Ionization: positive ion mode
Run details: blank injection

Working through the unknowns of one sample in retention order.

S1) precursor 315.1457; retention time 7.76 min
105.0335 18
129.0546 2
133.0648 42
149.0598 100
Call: Candidate ion formulas, none certain: C16H19N4O3+ 0.35.

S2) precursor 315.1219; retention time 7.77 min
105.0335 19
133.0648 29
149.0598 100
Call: Likely Diethylene glycol dibenzoate, O=C(OCCOCCOC(=O)c1ccccc1)c1ccccc1 (C18H18O5, [M+H]+). (p = 0.81).
Ranked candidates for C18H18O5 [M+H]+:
- Diethylene glycol dibenzoate, O=C(OCCOCCOC(=O)c1ccccc1)c1ccccc1, p=0.81
- none of these, p=0.19
Peaks:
- 149.0598 C9H9O2+
- 133.0648 C9H9O+
- 105.0335 C7H5O+ benzoyl

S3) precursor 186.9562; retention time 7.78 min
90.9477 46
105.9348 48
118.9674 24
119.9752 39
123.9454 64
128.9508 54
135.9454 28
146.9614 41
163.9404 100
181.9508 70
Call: Likely inorganic or metal-containing ion. (p = 0.80)

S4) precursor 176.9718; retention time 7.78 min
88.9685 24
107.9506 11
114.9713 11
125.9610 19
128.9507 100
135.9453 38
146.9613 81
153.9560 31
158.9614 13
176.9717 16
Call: Likely inorganic or metal-containing ion. (p = 0.80)

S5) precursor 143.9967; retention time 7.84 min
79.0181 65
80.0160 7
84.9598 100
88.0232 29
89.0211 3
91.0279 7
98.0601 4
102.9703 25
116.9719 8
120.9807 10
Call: Reads as calcium adduct ion (CaC3H6NO3+). (p = 0.58)

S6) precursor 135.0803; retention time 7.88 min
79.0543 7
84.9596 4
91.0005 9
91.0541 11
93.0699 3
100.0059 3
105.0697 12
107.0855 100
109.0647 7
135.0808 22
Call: C9H11O+; most likely C9H10O as [M+H]+. No structure assigned. Class: Benzene and substituted derivatives. (p = 0.87).
Ranked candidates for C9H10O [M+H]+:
- 3,4-Dimethylbenzaldehyde, Cc1ccc(C=O)cc1C, p=0.15
- 2,4-Dimethylbenzaldehyde, Cc1ccc(C=O)c(C)c1, p=0.07
- 3,5-Dimethylbenzaldehyde, Cc1cc(C)cc(C=O)c1, p=0.04
- none of these, p=0.74
Peaks:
- 135.0808 C9H11O+ (precursor)
- 109.0647 C7H9O+
- 107.0855 C8H11+
- 105.0697 C8H9+
- 91.0541 C7H7+
- 79.0543 C6H7+

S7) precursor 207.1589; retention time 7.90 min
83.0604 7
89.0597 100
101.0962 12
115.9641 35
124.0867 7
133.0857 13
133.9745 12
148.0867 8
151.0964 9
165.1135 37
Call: Likely Triethylene glycol monobutyl ether, CCCCOCCOCCOCCO (C10H22O4, [M+H]+). Class: Organooxygen compounds. (p = 0.80).
Ranked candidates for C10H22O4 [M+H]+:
- Triethylene glycol monobutyl ether, CCCCOCCOCCOCCO, p=0.80
- none of these, p=0.20
Peaks:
- 151.0964 C6H15O4+
- 133.0857 C6H13O3+
- 101.0962 C6H13O+
- 89.0597 C4H9O2+

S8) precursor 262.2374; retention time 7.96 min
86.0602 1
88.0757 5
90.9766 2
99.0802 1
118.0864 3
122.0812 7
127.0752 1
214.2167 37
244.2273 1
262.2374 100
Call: C14H32NO3+; most likely C14H31NO3 as [M+H]+. No structure assigned. (p = 0.81).
Ranked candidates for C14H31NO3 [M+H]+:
- N,N-bis(2-hydroxyethyl)decan-1-amine oxide, CCCCCCCCCC[N+]([O-])(CCO)CCO, p=0.35
- none of these, p=0.65
Peaks:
- 262.2374 C14H32NO3+ (precursor)
- 214.2167 C13H28NO+
- 122.0812 C4H12NO3+
- 118.0864 C5H12NO2+
- 88.0757 C4H10NO+

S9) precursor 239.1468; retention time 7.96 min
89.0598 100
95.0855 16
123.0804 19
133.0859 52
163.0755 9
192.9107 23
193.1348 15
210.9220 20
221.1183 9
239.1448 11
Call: Unknown.

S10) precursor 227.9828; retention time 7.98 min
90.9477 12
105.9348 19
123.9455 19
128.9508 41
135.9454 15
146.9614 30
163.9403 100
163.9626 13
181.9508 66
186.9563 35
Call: Likely inorganic or metal-containing ion. (p = 0.80)

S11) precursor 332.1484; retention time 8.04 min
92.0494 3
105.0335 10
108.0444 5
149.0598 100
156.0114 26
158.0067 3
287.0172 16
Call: Tentative composition C18H22NO5+. (p = 0.74).
Peaks:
- 149.0598 C9H9O2+
- 108.0444 C6H6NO+
- 105.0335 C7H5O+

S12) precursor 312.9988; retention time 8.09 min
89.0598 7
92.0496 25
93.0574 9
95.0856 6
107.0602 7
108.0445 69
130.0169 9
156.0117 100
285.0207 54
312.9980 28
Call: Unknown.

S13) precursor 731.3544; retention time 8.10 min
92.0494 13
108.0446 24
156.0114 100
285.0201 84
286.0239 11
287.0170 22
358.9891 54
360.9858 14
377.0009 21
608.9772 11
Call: Not annotated.

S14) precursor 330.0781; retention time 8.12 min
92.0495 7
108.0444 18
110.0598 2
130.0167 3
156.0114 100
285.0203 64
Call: Losses from the precursor: C2H7N to 285.0203. Candidate ion formulas, none certain: C17H16NO4S+ 0.13.

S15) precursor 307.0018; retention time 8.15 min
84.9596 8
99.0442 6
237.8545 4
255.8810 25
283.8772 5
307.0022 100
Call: Composition C10H9ClN4NaO2S+; not identified further. Another ion of the same compound would help confirm this.

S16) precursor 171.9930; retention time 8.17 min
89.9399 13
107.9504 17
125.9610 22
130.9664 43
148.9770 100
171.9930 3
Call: Likely inorganic or metal-containing ion. (p = 0.80)

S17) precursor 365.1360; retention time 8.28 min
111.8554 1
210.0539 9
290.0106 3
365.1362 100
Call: Composition C20H22NaO5+; not identified further. Another ion of the same compound would help confirm this.

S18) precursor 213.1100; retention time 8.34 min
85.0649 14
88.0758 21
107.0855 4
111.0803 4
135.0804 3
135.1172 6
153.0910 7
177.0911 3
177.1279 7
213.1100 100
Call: Composition C9H18NaO4+; not identified further. Another ion of the same compound would help confirm this.

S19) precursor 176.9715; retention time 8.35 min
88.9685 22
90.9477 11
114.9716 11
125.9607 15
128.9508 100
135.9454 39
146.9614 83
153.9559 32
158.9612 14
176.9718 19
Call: Likely inorganic or metal-containing ion. (p = 0.80)

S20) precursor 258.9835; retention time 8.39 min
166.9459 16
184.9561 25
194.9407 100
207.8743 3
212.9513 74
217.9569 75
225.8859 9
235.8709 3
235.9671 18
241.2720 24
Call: Likely inorganic or metal-containing ion. (p = 0.80)

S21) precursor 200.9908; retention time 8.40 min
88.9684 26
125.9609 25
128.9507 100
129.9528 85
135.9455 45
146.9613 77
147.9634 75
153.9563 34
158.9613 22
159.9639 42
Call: Likely inorganic or metal-containing ion. (p = 0.80)

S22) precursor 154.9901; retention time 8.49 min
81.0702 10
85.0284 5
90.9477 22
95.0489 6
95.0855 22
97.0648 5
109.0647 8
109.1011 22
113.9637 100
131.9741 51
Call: Reads as iron adduct ion (FeC4H7N2O+). (p = 0.92)

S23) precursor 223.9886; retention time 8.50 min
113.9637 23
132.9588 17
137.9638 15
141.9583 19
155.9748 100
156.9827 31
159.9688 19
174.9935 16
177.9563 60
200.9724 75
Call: Likely inorganic or metal-containing ion. (p = 0.80)

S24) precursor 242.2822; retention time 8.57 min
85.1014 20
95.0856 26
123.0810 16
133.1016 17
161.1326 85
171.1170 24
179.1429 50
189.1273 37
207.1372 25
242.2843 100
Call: Not annotated.

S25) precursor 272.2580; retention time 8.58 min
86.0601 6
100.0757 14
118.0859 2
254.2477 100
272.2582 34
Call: C16H34NO2+; most likely C16H33NO2 as [M+H]+. No structure assigned. (p = 0.81).
Ranked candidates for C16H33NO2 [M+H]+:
- CCCCCCCCCCCCN1CCOC(O)C1 (in silico), p=0.11
- none of these, p=0.89
Peaks:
- 272.2582 C16H34NO2+ (precursor)
- 254.2477 C16H32NO+
- 100.0757 C5H10NO+
- 86.0601 C4H8NO+

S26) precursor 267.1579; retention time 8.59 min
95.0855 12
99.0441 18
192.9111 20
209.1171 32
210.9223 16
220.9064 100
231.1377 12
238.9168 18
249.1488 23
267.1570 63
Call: Losses from the precursor: 2 H2O to 231.1377.

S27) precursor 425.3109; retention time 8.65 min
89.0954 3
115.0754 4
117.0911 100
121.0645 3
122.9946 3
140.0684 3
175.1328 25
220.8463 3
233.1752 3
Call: [M+H]+ of C21H44O8; best candidate, uncertain: PPG (7), CC(O)COC(C)COC(C)COC(C)COC(C)COC(C)COC(C)CO. Class: Organooxygen compounds. (p = 0.68).
Ranked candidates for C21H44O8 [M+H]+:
- PPG (7), CC(O)COC(C)COC(C)COC(C)COC(C)COC(C)COC(C)CO, p=0.68
- CC(O)COCC(C)OCC(C)OCC(C)OCC(C)OCC(C)OCC(C)O, p=0.07
- OCCCOCCCOCCCOCCCOCCCOCCCOCCCO, p=0.06
- none of these, p=0.19
Peaks:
- 175.1328 C9H19O3+
- 117.0911 C6H13O2+

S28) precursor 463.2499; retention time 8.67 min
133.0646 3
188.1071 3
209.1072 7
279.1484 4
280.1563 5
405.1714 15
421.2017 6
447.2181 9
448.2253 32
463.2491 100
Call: Losses from the precursor: C3H6 to 421.2017. Candidate ion formulas, none certain: C29H36ClN2O+ 0.26.

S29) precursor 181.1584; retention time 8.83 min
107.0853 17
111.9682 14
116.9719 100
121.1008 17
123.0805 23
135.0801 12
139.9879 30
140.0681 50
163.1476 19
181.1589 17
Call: Composition C12H21O+; not identified further. Much of the strong signal is not assigned to this ion.

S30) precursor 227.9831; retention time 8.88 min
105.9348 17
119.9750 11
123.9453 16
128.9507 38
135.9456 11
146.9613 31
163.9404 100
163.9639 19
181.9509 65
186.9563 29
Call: Likely inorganic or metal-containing ion. (p = 0.80)

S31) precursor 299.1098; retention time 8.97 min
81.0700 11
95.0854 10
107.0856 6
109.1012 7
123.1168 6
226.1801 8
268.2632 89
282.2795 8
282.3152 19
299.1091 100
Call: Composition C12H20NaO7+; not identified further. Another ion of the same compound would help confirm this.

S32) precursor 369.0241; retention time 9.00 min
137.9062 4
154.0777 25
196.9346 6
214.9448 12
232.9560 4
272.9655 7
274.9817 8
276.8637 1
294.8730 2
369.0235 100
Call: Likely inorganic or metal-containing ion. (p = 0.80)

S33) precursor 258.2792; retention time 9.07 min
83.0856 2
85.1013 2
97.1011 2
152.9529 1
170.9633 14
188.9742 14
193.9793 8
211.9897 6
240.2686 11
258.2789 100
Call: C16H36NO+; most likely C16H35NO as [M+H]+. No structure assigned.

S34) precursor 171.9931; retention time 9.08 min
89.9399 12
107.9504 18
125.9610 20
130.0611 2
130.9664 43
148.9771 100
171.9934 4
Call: Likely inorganic or metal-containing ion. (p = 0.80)
